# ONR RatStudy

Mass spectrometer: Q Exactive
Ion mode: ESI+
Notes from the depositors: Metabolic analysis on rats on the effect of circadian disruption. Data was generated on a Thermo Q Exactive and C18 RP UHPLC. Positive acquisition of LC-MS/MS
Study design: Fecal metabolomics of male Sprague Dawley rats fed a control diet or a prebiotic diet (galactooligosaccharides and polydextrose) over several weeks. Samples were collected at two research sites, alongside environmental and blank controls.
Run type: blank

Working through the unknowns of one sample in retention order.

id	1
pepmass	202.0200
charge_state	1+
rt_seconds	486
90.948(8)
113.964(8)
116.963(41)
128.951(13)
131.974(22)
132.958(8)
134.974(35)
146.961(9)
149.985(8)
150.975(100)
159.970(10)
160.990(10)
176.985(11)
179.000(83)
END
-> Reads as inorganic or metal-containing ion. Estimated probability 0.80.

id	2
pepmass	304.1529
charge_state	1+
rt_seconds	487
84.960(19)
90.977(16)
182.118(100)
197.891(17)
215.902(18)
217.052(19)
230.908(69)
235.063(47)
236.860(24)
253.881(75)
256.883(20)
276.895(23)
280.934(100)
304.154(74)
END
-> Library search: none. No formula scored well.

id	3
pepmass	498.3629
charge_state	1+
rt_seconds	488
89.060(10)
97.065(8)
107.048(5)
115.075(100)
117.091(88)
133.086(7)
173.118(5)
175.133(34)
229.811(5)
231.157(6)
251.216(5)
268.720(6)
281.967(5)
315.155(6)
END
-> Ion C24H52NO9+, likely [M+NH4]+ of C24H48O9; structure open. Estimated probability 0.90.
Peak assignments: 89.060 C4H9O2+; 97.065 C6H9O+; 107.048 C7H7O+; 115.075 C6H11O2+; 117.091 C6H13O2+; 133.086 C6H13O3+; 173.118 C9H17O3+; 175.133 C9H19O3+

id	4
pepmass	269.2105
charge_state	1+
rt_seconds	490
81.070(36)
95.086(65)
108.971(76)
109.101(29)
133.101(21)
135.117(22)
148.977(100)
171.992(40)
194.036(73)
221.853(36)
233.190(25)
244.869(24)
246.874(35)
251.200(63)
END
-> Best ion formula, uncertain: C16H29O3+. Some main peaks are unassigned, so the spectrum may be mixed.

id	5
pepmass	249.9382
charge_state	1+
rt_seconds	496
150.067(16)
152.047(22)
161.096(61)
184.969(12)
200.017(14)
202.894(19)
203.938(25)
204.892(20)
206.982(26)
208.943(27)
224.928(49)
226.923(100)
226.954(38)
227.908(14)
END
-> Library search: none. No formula scored well.

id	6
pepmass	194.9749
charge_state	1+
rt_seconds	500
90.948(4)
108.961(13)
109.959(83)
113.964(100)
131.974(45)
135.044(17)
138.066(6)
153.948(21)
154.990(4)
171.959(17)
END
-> Reads as inorganic or metal-containing ion. Estimated probability 0.80.

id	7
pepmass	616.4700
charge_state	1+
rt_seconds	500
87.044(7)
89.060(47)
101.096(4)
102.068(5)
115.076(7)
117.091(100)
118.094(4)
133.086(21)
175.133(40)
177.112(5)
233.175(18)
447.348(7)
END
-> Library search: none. No formula scored well.

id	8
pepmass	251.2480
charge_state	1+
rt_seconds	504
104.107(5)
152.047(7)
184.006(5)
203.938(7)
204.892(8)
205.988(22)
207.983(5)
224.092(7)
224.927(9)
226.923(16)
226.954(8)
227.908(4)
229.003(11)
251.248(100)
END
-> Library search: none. No formula scored well.

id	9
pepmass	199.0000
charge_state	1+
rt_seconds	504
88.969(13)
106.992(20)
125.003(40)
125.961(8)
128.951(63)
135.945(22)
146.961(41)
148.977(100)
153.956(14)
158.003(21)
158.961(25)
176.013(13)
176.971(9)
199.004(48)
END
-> Reads as inorganic or metal-containing ion. Estimated probability 0.80.

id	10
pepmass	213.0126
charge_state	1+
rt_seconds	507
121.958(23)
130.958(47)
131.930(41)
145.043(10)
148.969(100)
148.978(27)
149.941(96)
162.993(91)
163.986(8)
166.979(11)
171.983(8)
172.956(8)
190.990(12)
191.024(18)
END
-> Reads as inorganic or metal-containing ion. Estimated probability 0.80.

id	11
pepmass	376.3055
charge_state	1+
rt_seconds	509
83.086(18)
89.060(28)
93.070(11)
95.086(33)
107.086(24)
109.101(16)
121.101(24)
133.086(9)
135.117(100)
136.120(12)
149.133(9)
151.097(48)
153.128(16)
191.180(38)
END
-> Ion C20H42NO5+, likely [M+NH4]+ of C20H38O5; structure open. Estimated probability 0.89.
Peak assignments: 83.086 C6H11+; 93.070 C7H9+; 95.086 C7H11+; 107.086 C8H11+; 109.101 C8H13+; 121.101 C9H13+; 135.117 C10H15+; 149.133 C11H17+; 151.097 C6H15O4+; 153.128 C10H17O+; 191.180 C14H23+ loss of C6H19NO5

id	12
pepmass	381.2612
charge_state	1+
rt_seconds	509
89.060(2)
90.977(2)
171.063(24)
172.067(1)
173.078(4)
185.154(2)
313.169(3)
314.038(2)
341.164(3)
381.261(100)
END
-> Best ion formula, uncertain: C20H38NaO5+. Estimated probability 0.67.
Peak assignments: 171.063 C6H12NaO4+; 173.078 C6H14NaO4+; 185.154 C11H21O2+ loss of C9H17NaO3; 381.261 C20H38NaO5+ (precursor)

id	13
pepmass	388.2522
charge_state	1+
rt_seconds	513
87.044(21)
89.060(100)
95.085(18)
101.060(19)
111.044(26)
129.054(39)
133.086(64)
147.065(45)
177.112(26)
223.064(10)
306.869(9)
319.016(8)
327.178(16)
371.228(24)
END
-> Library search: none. Candidate ion formulas, none certain: C20H38NO4S+ (score 0.45, explains 74%). Mass differences fit NH3 to 371.228.

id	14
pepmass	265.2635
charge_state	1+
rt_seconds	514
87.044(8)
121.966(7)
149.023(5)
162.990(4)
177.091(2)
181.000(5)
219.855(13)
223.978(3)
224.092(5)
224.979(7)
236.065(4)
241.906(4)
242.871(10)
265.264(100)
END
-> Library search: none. No formula scored well.

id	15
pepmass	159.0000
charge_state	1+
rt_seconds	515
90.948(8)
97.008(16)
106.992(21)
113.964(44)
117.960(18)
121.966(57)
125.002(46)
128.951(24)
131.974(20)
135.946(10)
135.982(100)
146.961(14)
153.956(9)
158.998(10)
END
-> Reads as inorganic or metal-containing ion. Estimated probability 0.80.

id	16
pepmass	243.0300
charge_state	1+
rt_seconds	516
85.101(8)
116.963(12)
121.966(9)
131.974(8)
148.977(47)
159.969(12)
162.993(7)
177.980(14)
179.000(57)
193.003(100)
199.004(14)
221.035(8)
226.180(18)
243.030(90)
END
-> Reads as metal adduct ion. Estimated probability 0.52.

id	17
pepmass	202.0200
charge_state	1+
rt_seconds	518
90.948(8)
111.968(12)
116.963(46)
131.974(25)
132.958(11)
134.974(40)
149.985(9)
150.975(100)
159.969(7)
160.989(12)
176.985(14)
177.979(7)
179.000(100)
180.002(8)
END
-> Reads as inorganic or metal-containing ion. Estimated probability 0.80.

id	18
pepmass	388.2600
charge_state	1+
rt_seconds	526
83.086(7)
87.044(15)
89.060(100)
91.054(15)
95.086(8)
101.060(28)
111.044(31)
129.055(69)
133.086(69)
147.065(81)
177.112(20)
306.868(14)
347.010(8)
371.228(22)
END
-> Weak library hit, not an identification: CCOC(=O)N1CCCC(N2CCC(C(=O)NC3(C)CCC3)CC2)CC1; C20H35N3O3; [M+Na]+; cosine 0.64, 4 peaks. Candidate ion formulas, none certain: C20H39NO4P+ (score 0.10, explains 75%).

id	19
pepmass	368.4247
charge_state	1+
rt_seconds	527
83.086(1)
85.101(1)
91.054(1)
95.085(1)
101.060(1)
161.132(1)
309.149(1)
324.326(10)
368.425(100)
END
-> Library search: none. No formula scored well.

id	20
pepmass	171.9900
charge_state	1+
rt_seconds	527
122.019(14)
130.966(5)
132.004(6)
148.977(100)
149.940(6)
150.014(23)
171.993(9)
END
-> Reads as inorganic or metal-containing ion. Estimated probability 0.80.

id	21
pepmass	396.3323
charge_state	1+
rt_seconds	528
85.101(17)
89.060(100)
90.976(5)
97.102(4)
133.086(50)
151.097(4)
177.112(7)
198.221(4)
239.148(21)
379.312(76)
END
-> [M+NH4]+ of C20H42O6; a weak lead is 2-[2-[2-[2-(2-decoxyethoxy)ethoxy]ethoxy]ethoxy]ethanol, CCCCCCCCCCOCCOCCOCCOCCOCCO or something close to it. Class: Organooxygen compounds. Estimated probability 0.55.
Peak assignments: 85.101 C6H13+; 89.060 C4H9O2+; 97.102 C7H13+; 133.086 C6H13O3+; 151.097 C6H15O4+; 177.112 C8H17O4+; 198.221 C13H28N+ loss of C7H18O6; 239.148 C10H23O6+ loss of C10H23N
Ranked candidates for C20H42O6 [M+NH4]+: 2-[2-[2-[2-(2-decoxyethoxy)ethoxy]ethoxy]ethoxy]ethanol, CCCCCCCCCCOCCOCCOCCOCCOCCO 55%; CCCCC(C)CCCCOCCOCCOCCOCCOCCO 6%; CCCCCC(CCC)COCCOCCOCCOCCOCCO 4%; other 35%

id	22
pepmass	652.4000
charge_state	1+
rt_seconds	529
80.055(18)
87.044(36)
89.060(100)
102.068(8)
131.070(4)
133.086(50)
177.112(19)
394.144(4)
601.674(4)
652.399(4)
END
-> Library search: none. No formula scored well.

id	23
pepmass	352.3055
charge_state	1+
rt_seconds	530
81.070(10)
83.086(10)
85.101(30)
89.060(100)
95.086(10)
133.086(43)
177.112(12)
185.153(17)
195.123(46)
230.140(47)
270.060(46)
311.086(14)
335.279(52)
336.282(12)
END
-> [M+NH4]+ of C18H38O5; a weak lead is 2-[2-[2-(2-decoxyethoxy)ethoxy]ethoxy]ethanol, CCCCCCCCCCOCCOCCOCCOCCO or something close to it. Class: Organooxygen compounds. Estimated probability 0.51.
Peak assignments: 81.070 C6H9+; 83.086 C6H11+; 85.101 C6H13+; 95.086 C7H11+; 185.153 C11H21O2+ loss of C7H21NO3; 195.123 C8H19O5+ loss of C10H23N; 335.279 C18H39O5+ loss of NH3
Ranked candidates for C18H38O5 [M+NH4]+: 2-[2-[2-(2-decoxyethoxy)ethoxy]ethoxy]ethanol, CCCCCCCCCCOCCOCCOCCOCCO 25%; 2-[2-[2-[2-(8-methylnonoxy)ethoxy]ethoxy]ethoxy]ethanol, CC(C)CCCCCCCOCCOCCOCCOCCO 6%; other 69%

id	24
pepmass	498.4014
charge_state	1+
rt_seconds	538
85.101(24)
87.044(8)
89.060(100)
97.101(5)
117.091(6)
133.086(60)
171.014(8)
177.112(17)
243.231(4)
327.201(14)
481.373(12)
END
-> [M+NH4]+ of C25H52O8; a weak lead is CCCCCCCCCCCOCCOCCOCCOCCOCCOCCOCCO or something close to it. Class: Organooxygen compounds. Estimated probability 0.51.
Peak assignments: 85.101 C6H13+; 87.044 C4H7O2+; 89.060 C4H9O2+; 97.101 C7H13+; 117.091 C6H13O2+; 133.086 C6H13O3+; 171.014 C3H7O8+; 177.112 C8H17O4+; 243.231 C15H31O2+; 327.201 C14H31O8+ loss of C11H25N; 481.373 C25H53O8+ loss of NH3
Ranked candidates for C25H52O8 [M+NH4]+: CCCCCCCCCCCOCCOCCOCCOCCOCCOCCOCCO 34%; other 66%

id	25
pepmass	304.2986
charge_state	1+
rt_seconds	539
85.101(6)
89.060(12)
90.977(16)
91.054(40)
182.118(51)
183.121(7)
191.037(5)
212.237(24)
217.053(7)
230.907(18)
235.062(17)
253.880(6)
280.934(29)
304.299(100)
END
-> Best ion formula, uncertain: C21H38N+.

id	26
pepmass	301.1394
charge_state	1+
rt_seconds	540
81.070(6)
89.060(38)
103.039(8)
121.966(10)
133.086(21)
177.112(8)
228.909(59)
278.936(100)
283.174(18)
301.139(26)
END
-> Best ion formula, uncertain: C16H22NaO4+. A better scan would help confirm this. Some main peaks are unassigned, so the spectrum may be mixed.

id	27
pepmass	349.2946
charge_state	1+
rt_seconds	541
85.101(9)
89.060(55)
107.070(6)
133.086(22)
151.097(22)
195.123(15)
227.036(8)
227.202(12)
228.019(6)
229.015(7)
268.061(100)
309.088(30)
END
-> Best ion formula, uncertain: C19H41O5+. Another ion of the same compound would help confirm this. Some main peaks are unassigned, so the spectrum may be mixed.

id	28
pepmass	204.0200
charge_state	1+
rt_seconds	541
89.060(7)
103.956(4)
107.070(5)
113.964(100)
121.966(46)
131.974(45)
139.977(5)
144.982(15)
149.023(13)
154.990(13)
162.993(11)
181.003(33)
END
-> Reads as inorganic or metal-containing ion. Estimated probability 0.80.

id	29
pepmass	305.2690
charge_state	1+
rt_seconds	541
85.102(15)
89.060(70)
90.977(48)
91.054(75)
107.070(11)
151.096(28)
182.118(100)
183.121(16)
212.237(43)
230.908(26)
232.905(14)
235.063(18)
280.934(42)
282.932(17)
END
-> Composition C17H37O4+; not identified further. Another ion of the same compound would help confirm this.
